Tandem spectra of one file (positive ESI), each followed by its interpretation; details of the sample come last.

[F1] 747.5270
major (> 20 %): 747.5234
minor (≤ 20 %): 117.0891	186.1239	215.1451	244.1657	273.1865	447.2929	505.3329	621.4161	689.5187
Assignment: No confident match or formula. RT = 8.2 min

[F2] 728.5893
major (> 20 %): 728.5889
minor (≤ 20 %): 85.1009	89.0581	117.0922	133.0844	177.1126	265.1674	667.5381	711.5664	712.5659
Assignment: Ion formula C38H82NO11+; adduct and structure open. A better scan would help confirm this. RT = 8.2 min

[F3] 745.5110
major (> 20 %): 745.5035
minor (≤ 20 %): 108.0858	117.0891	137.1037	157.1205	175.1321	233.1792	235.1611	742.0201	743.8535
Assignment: No confident match or formula. RT = 9.5 min

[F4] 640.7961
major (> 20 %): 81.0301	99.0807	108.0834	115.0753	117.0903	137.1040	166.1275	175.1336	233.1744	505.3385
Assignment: Low-mass fragments fit 115.0753 C6H11O2+, 99.0807 C6H11O+. RT = 9.3 min

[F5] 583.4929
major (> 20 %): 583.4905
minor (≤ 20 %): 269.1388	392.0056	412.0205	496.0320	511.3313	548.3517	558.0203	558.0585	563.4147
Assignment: Ion formula probably C33H68NaO6+. Another ion of the same compound would help confirm this. RT = 9.7 min
